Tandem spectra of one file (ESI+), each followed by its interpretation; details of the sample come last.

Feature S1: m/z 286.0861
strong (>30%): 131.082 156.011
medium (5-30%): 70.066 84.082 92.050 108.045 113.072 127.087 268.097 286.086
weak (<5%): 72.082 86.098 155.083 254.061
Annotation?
Best ion formula, uncertain: C11H16N3O4S+. It comes off at 74 s.
Fragment ions: 286.086 = precursor; 156.011 = C6H6NO2S+; 155.083 = C7H11N2O2+; 131.082 = C5H11N2O2+; 127.087 = C6H11N2O+; 113.072 = C5H9N2O+; 108.045 = C6H6NO+; 92.050 = C6H6N+; 86.098 = C5H12N+; 84.082 = C5H10N+; 70.066 = C4H8N+

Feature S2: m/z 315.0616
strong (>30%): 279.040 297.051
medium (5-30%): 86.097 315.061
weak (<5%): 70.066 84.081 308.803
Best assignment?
Best ion formula, uncertain: C15H11N2O6+. It comes off at 75 s.
Fragment ions: 315.061 = precursor; 297.051 = C15H9N2O5+ (H2O lost)

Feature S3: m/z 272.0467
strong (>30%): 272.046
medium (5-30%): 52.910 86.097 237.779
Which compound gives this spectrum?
Ion formula C11H11N3NaO2S+; adduct and structure open. This ion alone may not settle the call. It comes off at 80 s.

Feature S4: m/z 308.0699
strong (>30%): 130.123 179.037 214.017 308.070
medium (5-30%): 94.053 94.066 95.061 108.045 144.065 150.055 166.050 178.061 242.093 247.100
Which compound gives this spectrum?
C13H14N3O4S+; most likely C13H13N3O4S as [M+H]+. No structure assigned. A better scan would help confirm this. It comes off at 90 s.
Fragment ions: 308.070 = precursor; 242.093 = C13H12N3O2+ (H2O2S lost); 214.017 = C8H8NO4S+ (C5H6N2 lost); 178.061 = C8H8N3O2+; 166.050 = C8H8NO3+; 150.055 = C8H8NO2+; 144.065 = C6H10NO3+; 108.045 = C6H6NO+; 95.061 = C5H7N2+; 94.066 = C6H8N+; 94.053 = C5H6N2+•
Chance of each structure for C13H13N3O4S [M+H]+: O=C(CO)Nc1ccc(S(=O)(=O)Nc2ccccn2)cc1 (in silico) 0.20; none of these 0.80

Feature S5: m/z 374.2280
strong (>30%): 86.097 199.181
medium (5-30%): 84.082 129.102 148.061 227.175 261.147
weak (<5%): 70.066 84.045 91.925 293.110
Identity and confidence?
[M+H]+ of C17H31N3O6; a weak lead is Ile-Ile-Glu, CCC(C)C(N)C(=O)NC(C(=O)NC(CCC(=O)O)C(=O)O)C(C)CC or something close to it. It comes off at 103 s.
Fragment ions: 227.175 = C12H23N2O2+; 199.181 = C11H23N2O+; 148.061 = C5H10NO4+; 129.102 = C6H13N2O+; 86.097 = C5H12N+; 84.082 = C5H10N+; 84.045 = C4H6NO+
Chance of each structure for C17H31N3O6 [M+H]+: Ile-Ile-Glu, CCC(C)C(N)C(=O)NC(C(=O)NC(CCC(=O)O)C(=O)O)C(C)CC 0.17; Leu-Leu-Glu, CC(C)CC(N)C(=O)NC(CC(C)C)C(=O)NC(CCC(=O)O)C(=O)O 0.10; Ile-Leu-Glu, CCC(C)C(N)C(=O)NC(CC(C)C)C(=O)NC(CCC(=O)O)C(=O)O 0.07; Leu-Ile-Glu, CCC(C)C(NC(=O)C(N)CC(C)C)C(=O)NC(CCC(=O)O)C(=O)O 0.05; none of these 0.61

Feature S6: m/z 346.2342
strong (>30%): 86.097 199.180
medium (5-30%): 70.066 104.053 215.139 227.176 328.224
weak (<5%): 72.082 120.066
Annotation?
[M+H]+ of C16H31N3O5; a weak lead is Leu-Leu-Thr, CC(C)CC(N)C(=O)NC(CC(C)C)C(=O)NC(C(=O)O)C(C)O or something close to it. It comes off at 109 s.
Fragment ions: 328.224 = C16H30N3O4+ (H2O lost); 227.176 = C12H23N2O2+; 215.139 = C10H19N2O3+; 199.180 = C11H23N2O+; 86.097 = C5H12N+; 72.082 = C4H10N+; 70.066 = C4H8N+

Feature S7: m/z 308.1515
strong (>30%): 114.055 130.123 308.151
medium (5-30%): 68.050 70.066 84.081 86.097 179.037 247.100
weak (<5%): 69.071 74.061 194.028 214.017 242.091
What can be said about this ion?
Ion formula C16H23ClN3O+; adduct and structure open. It comes off at 120 s.
Fragment ions: 308.151 = precursor; 247.100 = C14H16ClN2+ (C2H7NO lost); 179.037 = C9H8ClN2+; 130.123 = C7H16NO+; 86.097 = C5H12N+; 84.081 = C5H10N+; 70.066 = C4H8N+; 69.071 = C5H9+; 68.050 = C4H6N+

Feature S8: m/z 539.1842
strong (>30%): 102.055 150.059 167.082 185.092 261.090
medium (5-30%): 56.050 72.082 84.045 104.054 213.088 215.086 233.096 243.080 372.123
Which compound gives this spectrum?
Best ion formula, uncertain: C20H35N4O9S2+. It comes off at 126 s.
Fragment ions: 372.123 = C15H22N3O6S+; 213.088 = C9H13N2O4+; 185.092 = C8H13N2O3+; 167.082 = C8H11N2O2+; 150.059 = C5H12NO2S+; 104.054 = C4H10NS+; 102.055 = C4H8NO2+; 84.045 = C4H6NO+; 72.082 = C4H10N+; 56.050 = C3H6N+
Chance of each structure for C20H34N4O9S2 [M+H]+: CSCCC(NC(=O)C(CCC(=O)O)NC(=O)C(CCSC)NC(=O)C(N)CCC(=O)O)C(=O)O (in silico) 0.08; CSCCC(NC(=O)C(N)CCC(=O)O)C(=O)NC(CCSC)C(=O)NC(CCC(=O)O)C(=O)O (in silico) 0.04; none of these 0.88

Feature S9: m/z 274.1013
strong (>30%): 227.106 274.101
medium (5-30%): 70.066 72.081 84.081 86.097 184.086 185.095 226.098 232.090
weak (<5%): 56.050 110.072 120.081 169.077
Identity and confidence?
Candidate ion formulas, none certain: C14H16N3OS+, score 0.83. If right, neutral C14H15N3OS, [M+H]+. Assuming C14H16N3OS+: main product ions: 232.090 C12H14N3S+, 226.098 C13H12N3O+, 169.077 C11H9N2+, 120.081 C8H10N+, 110.072 C5H8N3+, 84.081 C5H10N+, 72.081 C4H10N+, 70.066 C4H8N+, 56.050 C3H6N+. Mass differences fit C2H2O to 232.090, CH4S to 226.098. It comes off at 128 s.

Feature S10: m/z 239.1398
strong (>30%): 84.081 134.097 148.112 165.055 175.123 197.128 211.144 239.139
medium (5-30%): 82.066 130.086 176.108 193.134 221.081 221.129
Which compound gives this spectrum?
C12H19N2O3+; most likely C12H18N2O3 as [M+H]+. No structure assigned. It comes off at 130 s.
Fragment ions: 239.139 = precursor; 221.129 = C12H17N2O2+ (H2O lost); 211.144 = C11H19N2O2+ (CO lost); 197.128 = C10H17N2O2+ (C2H2O lost); 193.134 = C11H17N2O+ (CH2O2 lost); 176.108 = C11H14NO+ (CH5NO2 lost); 175.123 = C11H15N2+ (CH2O2 + H2O lost); 165.055 = C9H9O3+ (C3H10N2 lost); 148.112 = C10H14N+ (C2H5NO3 lost); 134.097 = C9H12N+; 130.086 = C6H12NO2+; 84.081 = C5H10N+; 82.066 = C5H8N+

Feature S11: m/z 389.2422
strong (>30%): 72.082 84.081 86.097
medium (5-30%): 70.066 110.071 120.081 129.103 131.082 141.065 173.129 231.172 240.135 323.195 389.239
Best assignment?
Fragments with one fitting formula: 173.129 C8H17N2O2+, 131.082 C5H11N2O2+, 129.103 C6H13N2O+, 120.081 C8H10N+, 110.071 C5H8N3+, 86.097 C5H12N+, 84.081 C5H10N+, 72.082 C4H10N+, 70.066 C4H8N+. Possible markers: 86.097 (leucine or isoleucine immonium), 84.081 (lysine or pipecolate immonium), 70.066 (proline immonium). It comes off at 130 s.

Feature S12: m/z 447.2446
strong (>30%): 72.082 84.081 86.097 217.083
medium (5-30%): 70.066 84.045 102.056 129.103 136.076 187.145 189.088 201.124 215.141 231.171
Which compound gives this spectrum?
C19H35N4O8+; most likely C19H34N4O8 as [M+H]+. No structure assigned. It comes off at 131 s.
Fragment ions: 231.171 = C11H23N2O3+; 217.083 = C8H13N2O5+; 215.141 = C10H19N2O3+; 201.124 = C9H17N2O3+; 189.088 = C7H13N2O4+; 187.145 = C9H19N2O2+; 136.076 = C8H10NO+; 129.103 = C6H13N2O+; 102.056 = C4H8NO2+; 86.097 = C5H12N+; 84.081 = C5H10N+; 84.045 = C4H6NO+; 72.082 = C4H10N+; 70.066 = C4H8N+

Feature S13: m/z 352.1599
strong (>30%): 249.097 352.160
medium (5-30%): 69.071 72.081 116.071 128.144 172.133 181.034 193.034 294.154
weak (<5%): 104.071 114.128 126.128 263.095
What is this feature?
Fragments with one fitting formula: 128.144 C8H18N+, 116.071 C5H10NO2+, 72.081 C4H10N+, 69.071 C5H9+. It comes off at 131 s.

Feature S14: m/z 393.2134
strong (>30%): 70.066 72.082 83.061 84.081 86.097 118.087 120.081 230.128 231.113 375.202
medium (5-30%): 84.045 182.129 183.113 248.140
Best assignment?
[M+H]+ of C19H28N4O5; probably Gln-Phe-Val, CC(C)C(NC(=O)C(Cc1ccccc1)NC(=O)C(N)CCC(N)=O)C(=O)O or a near isomer. Class: Polypeptides. It comes off at 133 s.
Fragment ions: 375.202 = C19H27N4O4+ (H2O lost); 248.140 = C13H18N3O2+; 231.113 = C13H15N2O2+; 183.113 = C9H15N2O2+; 182.129 = C9H16N3O+; 120.081 = C8H10N+; 118.087 = C5H12NO2+; 86.097 = C5H12N+; 84.081 = C5H10N+; 84.045 = C4H6NO+; 83.061 = C4H7N2+; 72.082 = C4H10N+; 70.066 = C4H8N+
Chance of each structure for C19H28N4O5 [M+H]+: Gln-Phe-Val, CC(C)C(NC(=O)C(Cc1ccccc1)NC(=O)C(N)CCC(N)=O)C(=O)O 0.71; none of these 0.29

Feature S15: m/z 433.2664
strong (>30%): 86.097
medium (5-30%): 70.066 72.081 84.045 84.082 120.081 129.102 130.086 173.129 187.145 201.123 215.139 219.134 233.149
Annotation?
Best ion formula, uncertain: C19H37N4O7+. It comes off at 137 s.
Fragment ions: 219.134 = C9H19N2O4+; 215.139 = C10H19N2O3+; 201.123 = C9H17N2O3+; 187.145 = C9H19N2O2+; 173.129 = C8H17N2O2+; 130.086 = C6H12NO2+; 129.102 = C6H13N2O+; 120.081 = C8H10N+; 86.097 = C5H12N+; 84.082 = C5H10N+; 84.045 = C4H6NO+; 72.081 = C4H10N+; 70.066 = C4H8N+

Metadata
Organism: Homo sapiens
Instrument: Q Exactive
Material: feces
Clinical group: rheumatoid arthritis
Time: visit T2
Method: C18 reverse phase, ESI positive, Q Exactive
Extract: methanol-water (1:1)
Treatment: anti-inflammatory diet
Dataset: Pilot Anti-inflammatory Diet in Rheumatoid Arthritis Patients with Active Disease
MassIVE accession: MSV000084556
